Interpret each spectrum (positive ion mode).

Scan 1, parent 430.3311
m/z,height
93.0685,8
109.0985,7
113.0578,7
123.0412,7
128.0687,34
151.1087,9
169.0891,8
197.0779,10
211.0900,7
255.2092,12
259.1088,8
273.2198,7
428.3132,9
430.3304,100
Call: Best ion formula, uncertain: C27H44NO3+. Elutes at 4.8 min.

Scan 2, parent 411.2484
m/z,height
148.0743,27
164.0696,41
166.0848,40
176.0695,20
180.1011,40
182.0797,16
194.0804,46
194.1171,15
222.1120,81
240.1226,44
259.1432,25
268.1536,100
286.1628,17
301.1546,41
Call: Ion C21H35N2O6+, likely [M+H]+ of C21H34N2O6; structure open. Elutes at 4.7 min.

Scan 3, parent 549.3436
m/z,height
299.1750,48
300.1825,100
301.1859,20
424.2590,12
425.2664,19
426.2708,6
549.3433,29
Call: Ion formula C32H45N4O4+; adduct and structure open. This scan alone may not settle the call. Elutes at 5.1 min.

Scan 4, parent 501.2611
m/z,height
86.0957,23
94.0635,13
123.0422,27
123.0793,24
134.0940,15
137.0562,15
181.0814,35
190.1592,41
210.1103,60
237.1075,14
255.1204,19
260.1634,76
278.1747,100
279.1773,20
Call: Low-mass fragments fit 86.0957 C5H12N+. Commonly read as 86.0957 (leucine or isoleucine immonium), though other structures fit. No formula scored well. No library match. Elutes at 5.2 min.

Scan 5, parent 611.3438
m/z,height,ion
108.0798,5,C7H10N+
126.0896,5,C7H12NO+
148.0764,4,
150.0903,37,C9H12NO+
166.0853,11,C9H12NO2+
168.1012,100,C9H14NO2+
169.1046,9,
233.1647,5,
275.1741,40,C16H23N2O2+
276.1782,7,
293.1853,67,C19H23N3+•
294.1888,10,
Call: Best ion formula, uncertain: C33H47N4O7+. Class: Tetrapyrroles and derivatives. Confidence 0.85. Elutes at 5.3 min.

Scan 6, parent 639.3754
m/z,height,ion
301.1537,12,
329.1497,7,
343.1648,16,C22H21N3O+•
344.1724,44,C22H22N3O+
345.1764,8,
466.2317,4,
468.2487,100,C28H36O6+•
469.2530,32,
470.2547,6,
593.3329,78,
594.3361,30,
595.3382,5,
Call: Best ion formula, uncertain: C35H51N4O7+. Class: Tetrapyrroles and derivatives. Confidence 0.77. Elutes at 4.8 min.

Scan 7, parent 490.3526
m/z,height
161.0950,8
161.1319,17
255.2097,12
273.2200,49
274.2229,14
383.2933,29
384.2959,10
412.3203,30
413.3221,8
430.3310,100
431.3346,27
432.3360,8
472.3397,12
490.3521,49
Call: Ion C29H48NO5+, likely [M+H]+ of C29H47NO5; structure open. Elutes at 5.2 min.

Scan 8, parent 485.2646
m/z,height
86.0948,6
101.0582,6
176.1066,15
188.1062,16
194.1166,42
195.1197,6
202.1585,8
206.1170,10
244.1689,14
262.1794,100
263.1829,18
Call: Ion formula C27H37N2O6+; adduct and structure open. Elutes at 5.7 min.

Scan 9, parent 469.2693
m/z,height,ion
123.0399,10,
146.0951,9,C10H12N+
160.1110,6,C11H14N+
178.1209,17,C11H16NO+
202.1559,9,
209.0778,12,
228.1734,27,C16H22N+
246.1841,100,C16H24NO+
247.1867,15,
267.1234,8,
281.1342,8,
283.1144,6,
301.1536,11,C17H21N2O3+
469.2680,8,C27H37N2O5+ (precursor)
Call: Tentatively 3'-Hydroxy Repaglinide(Mixture of Diastereomers), CCOc1cc(CC(=O)NC(CC(C)C)c2ccccc2N2CCCC(O)C2)ccc1C(=O)O or a related isomer (C27H36N2O5, [M+H]+). Class: Piperidines. Confidence 0.50. Elutes at 5.1 min.
Possible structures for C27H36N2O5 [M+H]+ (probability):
- 3'-Hydroxy Repaglinide(Mixture of Diastereomers), CCOc1cc(CC(=O)NC(CC(C)C)c2ccccc2N2CCCC(O)C2)ccc1C(=O)O: 19%
- CCOc1cc(CC(=O)NC(CC(C)C)c2ccc(O)cc2N2CCCCC2)ccc1C(=O)O (in silico): 5%
- none of these: 76%

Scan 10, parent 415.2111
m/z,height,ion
93.0681,6,
107.0833,17,
111.0800,5,C7H11O+
119.0840,100,C9H11+
120.0864,8,
123.0426,10,
123.0800,7,
135.0787,14,C9H11O+
159.1153,5,C12H15+
163.1472,5,C12H19+
209.0784,7,
215.1796,8,
223.0928,6,
255.1185,6,
Call: Ion C24H31O6+, likely [M+H]+ of C24H30O6; structure open. Confidence 0.77. Elutes at 6.3 min.

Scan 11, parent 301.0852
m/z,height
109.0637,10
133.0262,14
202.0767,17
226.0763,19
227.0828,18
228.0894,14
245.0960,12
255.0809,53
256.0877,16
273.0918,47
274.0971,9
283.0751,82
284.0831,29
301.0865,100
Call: Losses from the precursor: C2H2O3 to 227.0828. Low-mass fragments fit 109.0637 C7H9O+. No formula scored well. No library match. Elutes at 5.5 min.

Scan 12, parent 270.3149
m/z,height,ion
102.1253,2,
111.0785,2,
123.0792,5,
184.2015,2,
186.2211,34,C12H28N+
187.2237,5,
270.3146,100,C18H40N+ (precursor)
Call: Ion formula C18H40N+; adduct and structure open. This scan alone may not settle the call. Confidence 0.97. Elutes at 6.7 min.

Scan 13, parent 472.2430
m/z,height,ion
123.0411,13,
180.0991,20,
209.0777,18,
269.1282,14,
287.1375,83,C16H19N2O3+
288.1398,14,
302.1421,12,
329.1516,13,C23H21O2+
330.1353,30,
345.1456,14,C23H21O3+
347.1605,100,C23H23O3+
348.1652,25,
412.2246,24,
472.2436,45,C25H34N3O6+ (precursor)
Call: Ion C25H34N3O6+, likely [M+H]+ of C25H33N3O6; structure open. Class: Tetrapyrroles and derivatives. This scan alone may not settle the call. Confidence 0.86. Elutes at 4.9 min.

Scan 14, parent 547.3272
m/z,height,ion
255.1481,32,C16H19N2O+
256.1542,6,
422.2437,100,C30H32NO+
423.2463,33,
424.2532,5,
547.3279,20,C32H43N4O4+ (precursor)
Call: Ion C32H43N4O4+, likely [M+H]+ of C32H42N4O4; structure open. Confidence 0.79. Elutes at 5.7 min.

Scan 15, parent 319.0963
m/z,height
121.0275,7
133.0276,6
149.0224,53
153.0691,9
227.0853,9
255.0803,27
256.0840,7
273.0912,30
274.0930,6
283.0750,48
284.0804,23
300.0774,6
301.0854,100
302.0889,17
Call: Ion formula C20H15O4+; adduct and structure open. Elutes at 5.5 min.

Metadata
Source given for the study: Homo sapiens
Acquired on: maXis
Study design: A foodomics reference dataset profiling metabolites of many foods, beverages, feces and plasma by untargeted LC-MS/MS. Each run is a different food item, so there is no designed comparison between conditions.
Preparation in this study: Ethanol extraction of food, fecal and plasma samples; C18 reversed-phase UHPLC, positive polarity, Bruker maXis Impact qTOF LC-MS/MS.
Sample metadata: method: C18 RP-UHPLC, positive polarity, Bruker maXis Impact; extract: ethanol
Data set: CIAO C18-LC-MS/MS Positive Polarity
